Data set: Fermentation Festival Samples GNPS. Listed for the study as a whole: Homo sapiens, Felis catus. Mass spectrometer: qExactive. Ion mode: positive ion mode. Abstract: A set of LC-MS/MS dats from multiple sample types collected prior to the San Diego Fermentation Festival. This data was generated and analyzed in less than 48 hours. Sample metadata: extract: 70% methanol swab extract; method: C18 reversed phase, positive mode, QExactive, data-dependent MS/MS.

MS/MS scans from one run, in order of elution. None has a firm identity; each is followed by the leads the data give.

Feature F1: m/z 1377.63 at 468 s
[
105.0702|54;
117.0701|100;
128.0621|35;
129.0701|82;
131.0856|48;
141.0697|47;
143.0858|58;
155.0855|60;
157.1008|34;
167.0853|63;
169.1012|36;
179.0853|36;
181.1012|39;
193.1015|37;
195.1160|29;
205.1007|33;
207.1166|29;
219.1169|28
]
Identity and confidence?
Fragments with one fitting formula: 169.1012 C13H13+, 157.1008 C12H13+, 155.0855 C12H11+, 143.0858 C11H11+, 141.0697 C11H9+, 131.0856 C10H11+, 129.0701 C10H9+, 117.0701 C9H9+, 105.0702 C8H9+. Formula: undetermined. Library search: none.

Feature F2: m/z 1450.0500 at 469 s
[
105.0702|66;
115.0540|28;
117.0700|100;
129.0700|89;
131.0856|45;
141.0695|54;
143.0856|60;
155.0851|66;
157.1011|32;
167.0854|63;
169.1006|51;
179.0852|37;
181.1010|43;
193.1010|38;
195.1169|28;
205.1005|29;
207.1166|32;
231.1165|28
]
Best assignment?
Fragments with one fitting formula: 169.1006 C13H13+, 157.1011 C12H13+, 155.0851 C12H11+, 143.0856 C11H11+, 141.0695 C11H9+, 131.0856 C10H11+, 129.0700 C10H9+, 117.0700 C9H9+, 115.0540 C9H7+, 105.0702 C8H9+. Formula: undetermined. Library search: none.

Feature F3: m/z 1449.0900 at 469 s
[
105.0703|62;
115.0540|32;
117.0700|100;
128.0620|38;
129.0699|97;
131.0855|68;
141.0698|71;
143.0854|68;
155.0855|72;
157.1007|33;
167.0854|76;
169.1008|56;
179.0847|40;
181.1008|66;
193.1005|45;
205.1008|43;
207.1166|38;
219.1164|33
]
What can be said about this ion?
Fragments with one fitting formula: 169.1008 C13H13+, 157.1007 C12H13+, 155.0855 C12H11+, 143.0854 C11H11+, 141.0698 C11H9+, 131.0855 C10H11+, 129.0699 C10H9+, 117.0700 C9H9+, 115.0540 C9H7+, 105.0703 C8H9+. Formula: undetermined. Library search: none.

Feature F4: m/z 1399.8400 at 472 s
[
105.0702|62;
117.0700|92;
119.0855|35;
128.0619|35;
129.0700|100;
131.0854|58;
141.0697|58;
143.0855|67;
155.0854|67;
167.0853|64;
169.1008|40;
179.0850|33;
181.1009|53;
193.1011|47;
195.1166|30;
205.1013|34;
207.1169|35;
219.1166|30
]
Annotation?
Fragments with one fitting formula: 169.1008 C13H13+, 155.0854 C12H11+, 143.0855 C11H11+, 141.0697 C11H9+, 131.0854 C10H11+, 129.0700 C10H9+, 119.0855 C9H11+, 117.0700 C9H9+, 105.0702 C8H9+. Formula: undetermined. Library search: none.

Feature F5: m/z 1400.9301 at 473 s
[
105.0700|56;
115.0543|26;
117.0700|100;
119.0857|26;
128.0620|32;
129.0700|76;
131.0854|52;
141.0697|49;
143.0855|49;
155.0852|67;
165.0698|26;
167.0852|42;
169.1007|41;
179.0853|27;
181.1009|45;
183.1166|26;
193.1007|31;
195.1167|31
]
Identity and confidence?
Fragments with one fitting formula: 169.1007 C13H13+, 155.0852 C12H11+, 143.0855 C11H11+, 141.0697 C11H9+, 131.0854 C10H11+, 129.0700 C10H9+, 119.0857 C9H11+, 117.0700 C9H9+, 115.0543 C9H7+, 105.0700 C8H9+. Formula: undetermined. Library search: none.

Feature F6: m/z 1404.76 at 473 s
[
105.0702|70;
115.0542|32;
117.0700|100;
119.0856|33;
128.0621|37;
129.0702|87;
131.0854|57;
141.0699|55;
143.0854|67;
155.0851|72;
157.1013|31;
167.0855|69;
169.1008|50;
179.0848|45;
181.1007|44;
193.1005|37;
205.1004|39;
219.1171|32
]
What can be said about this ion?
Fragments with one fitting formula: 169.1008 C13H13+, 157.1013 C12H13+, 155.0851 C12H11+, 143.0854 C11H11+, 141.0699 C11H9+, 131.0854 C10H11+, 129.0702 C10H9+, 119.0856 C9H11+, 117.0700 C9H9+, 115.0542 C9H7+, 105.0702 C8H9+. Formula: undetermined. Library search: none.

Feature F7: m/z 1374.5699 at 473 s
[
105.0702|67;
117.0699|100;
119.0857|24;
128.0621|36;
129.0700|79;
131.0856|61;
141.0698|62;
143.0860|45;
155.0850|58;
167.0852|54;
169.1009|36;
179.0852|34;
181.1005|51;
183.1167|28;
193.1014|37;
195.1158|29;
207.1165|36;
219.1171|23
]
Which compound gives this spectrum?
Fragments with one fitting formula: 169.1009 C13H13+, 155.0850 C12H11+, 143.0860 C11H11+, 141.0698 C11H9+, 131.0856 C10H11+, 129.0700 C10H9+, 119.0857 C9H11+, 117.0699 C9H9+, 105.0702 C8H9+. Formula: undetermined. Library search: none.

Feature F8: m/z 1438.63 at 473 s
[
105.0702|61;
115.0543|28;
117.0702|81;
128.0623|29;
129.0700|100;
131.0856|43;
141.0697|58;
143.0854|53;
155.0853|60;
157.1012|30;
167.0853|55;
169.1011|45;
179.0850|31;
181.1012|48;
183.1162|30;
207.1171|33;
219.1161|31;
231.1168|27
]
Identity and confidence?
Fragments with one fitting formula: 169.1011 C13H13+, 157.1012 C12H13+, 155.0853 C12H11+, 143.0854 C11H11+, 141.0697 C11H9+, 131.0856 C10H11+, 129.0700 C10H9+, 117.0702 C9H9+, 115.0543 C9H7+, 105.0702 C8H9+. Formula: undetermined. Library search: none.

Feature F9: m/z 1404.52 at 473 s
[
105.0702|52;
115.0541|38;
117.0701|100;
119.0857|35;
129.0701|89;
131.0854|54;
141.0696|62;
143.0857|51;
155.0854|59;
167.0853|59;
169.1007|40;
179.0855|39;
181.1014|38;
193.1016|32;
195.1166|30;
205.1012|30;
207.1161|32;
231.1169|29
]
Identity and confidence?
Fragments with one fitting formula: 169.1007 C13H13+, 155.0854 C12H11+, 143.0857 C11H11+, 141.0696 C11H9+, 131.0854 C10H11+, 129.0701 C10H9+, 119.0857 C9H11+, 117.0701 C9H9+, 115.0541 C9H7+, 105.0702 C8H9+. Formula: undetermined. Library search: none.

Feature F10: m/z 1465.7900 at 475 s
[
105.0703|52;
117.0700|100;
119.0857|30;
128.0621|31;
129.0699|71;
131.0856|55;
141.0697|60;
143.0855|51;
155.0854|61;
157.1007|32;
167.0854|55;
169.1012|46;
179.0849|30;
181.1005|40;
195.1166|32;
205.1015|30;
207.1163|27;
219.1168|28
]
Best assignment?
Fragments with one fitting formula: 169.1012 C13H13+, 157.1007 C12H13+, 155.0854 C12H11+, 143.0855 C11H11+, 141.0697 C11H9+, 131.0856 C10H11+, 129.0699 C10H9+, 119.0857 C9H11+, 117.0700 C9H9+, 105.0703 C8H9+. Formula: undetermined. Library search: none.

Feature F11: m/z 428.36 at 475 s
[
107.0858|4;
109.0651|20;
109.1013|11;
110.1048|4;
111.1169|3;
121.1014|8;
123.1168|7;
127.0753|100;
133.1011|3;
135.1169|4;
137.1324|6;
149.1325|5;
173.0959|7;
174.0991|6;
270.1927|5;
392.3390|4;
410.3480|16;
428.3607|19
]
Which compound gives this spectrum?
Tentative composition C29H47O2+. What was isolated is the M+1 isotope of that ion. (p = 0.81)

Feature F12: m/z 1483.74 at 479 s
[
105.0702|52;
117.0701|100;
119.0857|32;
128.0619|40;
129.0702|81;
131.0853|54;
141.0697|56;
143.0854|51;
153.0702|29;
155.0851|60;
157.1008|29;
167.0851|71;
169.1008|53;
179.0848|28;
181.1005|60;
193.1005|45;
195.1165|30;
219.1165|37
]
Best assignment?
Fragments with one fitting formula: 169.1008 C13H13+, 157.1008 C12H13+, 155.0851 C12H11+, 153.0702 C12H9+, 143.0854 C11H11+, 141.0697 C11H9+, 131.0853 C10H11+, 129.0702 C10H9+, 119.0857 C9H11+, 117.0701 C9H9+, 105.0702 C8H9+. Formula: undetermined. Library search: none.

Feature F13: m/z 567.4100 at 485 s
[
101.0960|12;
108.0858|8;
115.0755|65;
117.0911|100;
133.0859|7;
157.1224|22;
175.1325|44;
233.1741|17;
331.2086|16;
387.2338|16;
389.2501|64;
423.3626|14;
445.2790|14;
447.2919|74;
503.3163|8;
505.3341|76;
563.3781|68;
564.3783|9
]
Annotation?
Fragments with one fitting formula: 157.1224 C9H17O2+, 133.0859 C6H13O3+, 117.0911 C6H13O2+, 115.0755 C6H11O2+, 101.0960 C6H13O+. Formula: undetermined. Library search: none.

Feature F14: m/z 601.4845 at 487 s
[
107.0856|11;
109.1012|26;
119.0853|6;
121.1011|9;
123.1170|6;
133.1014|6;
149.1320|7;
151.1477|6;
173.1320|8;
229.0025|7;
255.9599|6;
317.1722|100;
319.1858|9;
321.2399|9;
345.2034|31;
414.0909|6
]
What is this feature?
Fragments with one fitting formula: 173.1320 C13H17+, 151.1477 C11H19+, 149.1320 C11H17+, 133.1014 C10H13+, 123.1170 C9H15+, 119.0853 C9H11+, 109.1012 C8H13+, 107.0856 C8H11+. Formula: undetermined. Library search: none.

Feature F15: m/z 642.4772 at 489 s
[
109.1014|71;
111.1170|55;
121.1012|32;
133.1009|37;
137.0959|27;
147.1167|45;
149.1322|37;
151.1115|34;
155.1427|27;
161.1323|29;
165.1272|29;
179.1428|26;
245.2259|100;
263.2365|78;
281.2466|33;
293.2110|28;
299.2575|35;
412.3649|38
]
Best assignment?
Fragments with one fitting formula: 165.1272 C11H17O+, 161.1323 C12H17+, 155.1427 C10H19O+, 151.1115 C10H15O+, 149.1322 C11H17+, 147.1167 C11H15+, 137.0959 C9H13O+, 133.1009 C10H13+, 111.1170 C8H15+, 109.1014 C8H13+. Formula: undetermined. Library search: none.
